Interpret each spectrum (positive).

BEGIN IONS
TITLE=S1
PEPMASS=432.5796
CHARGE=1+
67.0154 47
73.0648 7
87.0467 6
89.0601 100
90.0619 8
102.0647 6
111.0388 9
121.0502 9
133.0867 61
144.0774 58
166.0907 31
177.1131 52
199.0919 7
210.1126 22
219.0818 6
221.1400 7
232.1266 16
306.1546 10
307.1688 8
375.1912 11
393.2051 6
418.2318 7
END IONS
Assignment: No confident match or formula. Observed at 11.7 min.

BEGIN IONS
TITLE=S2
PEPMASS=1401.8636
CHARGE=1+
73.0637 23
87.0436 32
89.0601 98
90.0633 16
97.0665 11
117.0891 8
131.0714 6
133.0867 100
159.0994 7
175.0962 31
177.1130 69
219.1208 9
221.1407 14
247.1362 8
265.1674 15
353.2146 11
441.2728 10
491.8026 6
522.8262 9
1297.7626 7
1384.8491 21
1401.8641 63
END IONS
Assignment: No annotation. Observed at 12.0 min.

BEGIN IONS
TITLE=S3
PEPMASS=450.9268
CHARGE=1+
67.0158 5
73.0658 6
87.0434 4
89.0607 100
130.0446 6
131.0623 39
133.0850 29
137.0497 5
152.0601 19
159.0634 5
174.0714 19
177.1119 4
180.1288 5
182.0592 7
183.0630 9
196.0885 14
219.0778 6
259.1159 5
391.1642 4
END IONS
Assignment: No confident match or formula. Observed at 11.9 min.

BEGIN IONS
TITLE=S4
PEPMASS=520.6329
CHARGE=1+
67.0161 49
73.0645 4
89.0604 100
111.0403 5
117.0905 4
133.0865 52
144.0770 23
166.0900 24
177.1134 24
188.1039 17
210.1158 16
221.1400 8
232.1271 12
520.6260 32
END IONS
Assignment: No confident match or formula. Observed at 12.2 min.

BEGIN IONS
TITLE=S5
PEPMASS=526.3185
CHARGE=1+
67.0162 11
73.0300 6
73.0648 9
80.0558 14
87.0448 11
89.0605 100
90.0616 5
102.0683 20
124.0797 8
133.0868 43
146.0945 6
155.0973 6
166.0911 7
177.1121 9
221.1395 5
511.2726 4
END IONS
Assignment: Not annotated. Observed at 12.3 min.

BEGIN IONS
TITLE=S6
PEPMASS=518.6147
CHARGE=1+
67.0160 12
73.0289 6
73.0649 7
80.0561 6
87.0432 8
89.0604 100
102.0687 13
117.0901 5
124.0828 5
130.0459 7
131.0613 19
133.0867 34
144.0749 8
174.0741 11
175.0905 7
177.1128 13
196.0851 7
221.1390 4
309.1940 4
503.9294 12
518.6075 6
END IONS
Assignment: Unknown. Observed at 12.2 min.

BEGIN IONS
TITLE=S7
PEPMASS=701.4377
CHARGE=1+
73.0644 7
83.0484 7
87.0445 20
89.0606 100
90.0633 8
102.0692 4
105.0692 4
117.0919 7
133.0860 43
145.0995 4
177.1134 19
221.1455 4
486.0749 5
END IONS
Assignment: Unknown. Observed at 12.0 min.

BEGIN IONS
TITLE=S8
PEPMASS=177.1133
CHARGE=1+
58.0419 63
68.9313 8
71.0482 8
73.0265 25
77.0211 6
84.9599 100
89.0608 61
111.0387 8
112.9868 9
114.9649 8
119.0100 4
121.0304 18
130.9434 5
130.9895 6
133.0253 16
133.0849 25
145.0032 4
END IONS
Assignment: Ion formula probably C8H17O4+. Much of the strong signal is not assigned to this ion. Observed at 11.9 min.

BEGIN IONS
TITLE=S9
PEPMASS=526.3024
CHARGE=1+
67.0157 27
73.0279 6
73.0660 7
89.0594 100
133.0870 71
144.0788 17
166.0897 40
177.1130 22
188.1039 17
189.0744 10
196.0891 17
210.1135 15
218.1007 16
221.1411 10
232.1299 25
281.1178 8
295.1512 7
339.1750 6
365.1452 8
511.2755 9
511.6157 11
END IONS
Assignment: Unknown. Observed at 12.2 min.

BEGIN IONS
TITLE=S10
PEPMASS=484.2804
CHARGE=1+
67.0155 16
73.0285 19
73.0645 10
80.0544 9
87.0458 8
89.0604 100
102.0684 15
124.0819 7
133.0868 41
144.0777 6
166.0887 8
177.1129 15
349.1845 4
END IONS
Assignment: Not annotated. Observed at 12.0 min.

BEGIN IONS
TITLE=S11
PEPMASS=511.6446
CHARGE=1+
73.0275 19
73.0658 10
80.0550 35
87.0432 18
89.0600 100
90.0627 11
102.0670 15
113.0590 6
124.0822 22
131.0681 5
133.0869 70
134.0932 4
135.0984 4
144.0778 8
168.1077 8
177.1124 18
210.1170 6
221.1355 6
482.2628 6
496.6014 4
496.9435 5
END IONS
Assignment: Not annotated. Observed at 12.2 min.

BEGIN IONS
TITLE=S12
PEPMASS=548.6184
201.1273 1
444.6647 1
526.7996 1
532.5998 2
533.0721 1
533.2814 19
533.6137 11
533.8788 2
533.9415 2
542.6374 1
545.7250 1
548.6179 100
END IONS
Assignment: Reads as inorganic or metal-containing ion. Observed at 12.2 min.

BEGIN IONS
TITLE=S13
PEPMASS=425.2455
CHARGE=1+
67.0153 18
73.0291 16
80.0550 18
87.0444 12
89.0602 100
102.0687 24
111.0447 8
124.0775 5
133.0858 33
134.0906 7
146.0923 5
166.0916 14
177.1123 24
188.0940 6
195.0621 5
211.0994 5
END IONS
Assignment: Unknown. Observed at 11.7 min.

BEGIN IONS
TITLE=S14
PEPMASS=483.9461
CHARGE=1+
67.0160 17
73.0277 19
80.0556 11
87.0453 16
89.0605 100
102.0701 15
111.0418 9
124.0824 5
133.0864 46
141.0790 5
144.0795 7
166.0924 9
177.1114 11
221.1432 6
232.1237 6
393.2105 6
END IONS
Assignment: No confident match or formula. Observed at 12.0 min.

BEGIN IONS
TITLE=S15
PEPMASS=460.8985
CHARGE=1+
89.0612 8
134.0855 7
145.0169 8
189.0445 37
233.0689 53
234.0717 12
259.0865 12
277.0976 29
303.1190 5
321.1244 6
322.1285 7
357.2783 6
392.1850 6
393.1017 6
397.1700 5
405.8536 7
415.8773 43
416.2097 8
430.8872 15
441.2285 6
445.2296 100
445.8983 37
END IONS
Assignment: Precursor loses CH2O to 430.8872, CH3NO to 415.8773. Observed at 11.8 min.

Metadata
Source: Mus musculus
MS platform: 6545 Q-TOF LC/MS
Latitude and longitude as deposited: 40.00 N, 83.02 W
Extract: chloroform-methanol-water (1:3:1)
Material: bronchoalveolar lavage fluid
Treatment: ARDS, sham treatment
Health: ARDS
Project: Untargeted metabolomics of mice BALF (treatment of ARDS with EVs) (POS mode 1E4 1E3)
Keywords: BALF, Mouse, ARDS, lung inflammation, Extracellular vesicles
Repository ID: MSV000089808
